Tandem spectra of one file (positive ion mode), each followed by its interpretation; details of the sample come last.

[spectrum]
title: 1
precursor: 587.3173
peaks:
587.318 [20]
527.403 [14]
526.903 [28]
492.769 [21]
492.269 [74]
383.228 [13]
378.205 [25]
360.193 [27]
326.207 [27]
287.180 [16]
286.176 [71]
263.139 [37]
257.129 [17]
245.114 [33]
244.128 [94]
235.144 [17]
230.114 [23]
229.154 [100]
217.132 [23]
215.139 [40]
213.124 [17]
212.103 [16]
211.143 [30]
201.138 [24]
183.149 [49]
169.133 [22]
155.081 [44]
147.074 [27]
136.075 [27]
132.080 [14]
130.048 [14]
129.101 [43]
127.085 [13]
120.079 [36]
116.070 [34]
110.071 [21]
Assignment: C29H43N6O7+; most likely C29H42N6O7 as [M+H]+. No structure assigned. A better scan would help confirm this. Retention time: 5.3 min.
Structure candidates for C29H42N6O7 [M+H]+, most likely first: 10% CC(C)CC(NC(=O)C1CCCN1C(=O)C(Cc1ccccc1)NC(=O)C1CCCN1C(=O)CN)C(=O)NCC(=O)O (in silico) | 5% CCC(C)C(NC(=O)C1CCCN1C(=O)C(Cc1ccccc1)NC(=O)C1CCCN1C(=O)CN)C(=O)NCC(=O)O (in silico) | 85% other

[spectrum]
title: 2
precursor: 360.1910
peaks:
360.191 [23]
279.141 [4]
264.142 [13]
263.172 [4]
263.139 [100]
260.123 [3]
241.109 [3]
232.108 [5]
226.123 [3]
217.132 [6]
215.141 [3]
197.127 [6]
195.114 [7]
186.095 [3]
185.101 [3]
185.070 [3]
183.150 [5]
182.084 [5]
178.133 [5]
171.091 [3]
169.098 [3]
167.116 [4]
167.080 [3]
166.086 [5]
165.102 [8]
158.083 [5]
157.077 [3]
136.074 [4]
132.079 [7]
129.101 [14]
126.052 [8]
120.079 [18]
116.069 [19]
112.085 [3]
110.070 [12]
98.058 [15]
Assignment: Tentatively Pro-Pro-Phe, O=C(O)C(Cc1ccccc1)NC(=O)C1CCCN1C(=O)C1CCCN1 or a related isomer (C19H25N3O4, [M+H]+). Retention time: 5.2 min.
Structure candidates for C19H25N3O4 [M+H]+, most likely first: 50% Pro-Pro-Phe, O=C(O)C(Cc1ccccc1)NC(=O)C1CCCN1C(=O)C1CCCN1 | 3% Pro-Phe-Pro, O=C(NC(Cc1ccccc1)C(=O)N1CCCC1C(=O)O)C1CCCN1 | 47% other

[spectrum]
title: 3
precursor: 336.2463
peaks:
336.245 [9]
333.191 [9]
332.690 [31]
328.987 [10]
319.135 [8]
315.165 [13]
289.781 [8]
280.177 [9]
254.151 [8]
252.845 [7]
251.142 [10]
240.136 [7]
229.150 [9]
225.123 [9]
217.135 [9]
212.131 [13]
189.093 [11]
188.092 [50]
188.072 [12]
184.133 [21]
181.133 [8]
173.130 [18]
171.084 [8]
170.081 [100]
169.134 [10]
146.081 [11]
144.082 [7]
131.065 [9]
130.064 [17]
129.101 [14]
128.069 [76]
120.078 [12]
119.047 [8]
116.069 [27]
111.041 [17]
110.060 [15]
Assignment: Small ions: 116.069 C5H10NO2+. Retention time: 5.5 min.

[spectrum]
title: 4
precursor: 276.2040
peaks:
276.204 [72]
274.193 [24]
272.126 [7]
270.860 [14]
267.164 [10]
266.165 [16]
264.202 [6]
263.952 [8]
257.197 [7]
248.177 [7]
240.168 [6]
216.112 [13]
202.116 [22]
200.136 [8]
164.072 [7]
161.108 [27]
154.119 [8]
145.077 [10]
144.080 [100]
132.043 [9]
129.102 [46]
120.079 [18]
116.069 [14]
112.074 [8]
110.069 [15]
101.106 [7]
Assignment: Small ions: 101.106 C5H13N2+. Retention time: 5.3 min.

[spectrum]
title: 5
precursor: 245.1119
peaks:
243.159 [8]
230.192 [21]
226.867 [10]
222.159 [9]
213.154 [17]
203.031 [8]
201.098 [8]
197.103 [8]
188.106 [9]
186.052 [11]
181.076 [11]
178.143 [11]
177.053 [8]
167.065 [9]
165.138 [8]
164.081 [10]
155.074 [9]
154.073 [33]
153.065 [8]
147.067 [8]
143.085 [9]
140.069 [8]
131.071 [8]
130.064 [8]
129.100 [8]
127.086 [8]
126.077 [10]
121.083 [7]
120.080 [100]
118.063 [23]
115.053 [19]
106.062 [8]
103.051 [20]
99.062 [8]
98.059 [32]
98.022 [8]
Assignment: Best ion formula, uncertain: C10H17N2O5+. The call may need more than this one scan. Retention time: 5.6 min.

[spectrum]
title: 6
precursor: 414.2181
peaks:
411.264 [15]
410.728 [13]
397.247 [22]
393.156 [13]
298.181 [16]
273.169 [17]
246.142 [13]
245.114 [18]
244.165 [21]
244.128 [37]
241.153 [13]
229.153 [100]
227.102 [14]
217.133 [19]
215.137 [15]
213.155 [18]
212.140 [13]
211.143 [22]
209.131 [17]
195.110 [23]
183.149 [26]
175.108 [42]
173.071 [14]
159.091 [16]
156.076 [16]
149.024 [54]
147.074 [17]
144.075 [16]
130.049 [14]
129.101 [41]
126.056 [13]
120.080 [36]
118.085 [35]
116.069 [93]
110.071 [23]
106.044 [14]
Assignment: Small ions: 118.085 C5H12NO2+, 116.069 C5H10NO2+. Retention time: 5.6 min.

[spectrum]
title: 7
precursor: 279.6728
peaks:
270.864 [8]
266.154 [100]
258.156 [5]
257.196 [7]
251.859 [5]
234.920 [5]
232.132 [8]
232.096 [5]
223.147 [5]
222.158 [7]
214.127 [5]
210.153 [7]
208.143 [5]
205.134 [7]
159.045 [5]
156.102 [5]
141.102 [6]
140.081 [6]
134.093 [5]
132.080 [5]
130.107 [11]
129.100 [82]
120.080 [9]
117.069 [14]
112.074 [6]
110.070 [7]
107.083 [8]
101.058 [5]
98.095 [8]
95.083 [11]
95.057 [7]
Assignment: Unknown. Retention time: 5.5 min.

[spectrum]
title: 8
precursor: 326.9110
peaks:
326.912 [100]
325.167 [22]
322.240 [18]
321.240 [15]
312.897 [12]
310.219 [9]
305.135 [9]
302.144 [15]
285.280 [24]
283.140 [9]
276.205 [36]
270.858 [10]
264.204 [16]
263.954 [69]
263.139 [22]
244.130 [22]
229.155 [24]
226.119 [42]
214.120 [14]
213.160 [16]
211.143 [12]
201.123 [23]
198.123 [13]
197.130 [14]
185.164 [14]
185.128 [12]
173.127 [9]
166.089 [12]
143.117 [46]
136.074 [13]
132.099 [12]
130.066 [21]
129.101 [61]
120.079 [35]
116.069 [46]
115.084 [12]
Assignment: Small ions: 116.069 C5H10NO2+, 115.084 C5H11N2O+. Retention time: 5.3 min.

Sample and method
Organism or sample type: Xenorhabdus
Mass spectrometer: impact
Preparation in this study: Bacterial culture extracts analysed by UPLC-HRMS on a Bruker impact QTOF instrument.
Project: Xenorhabdus Photorhabdus GoetheUni
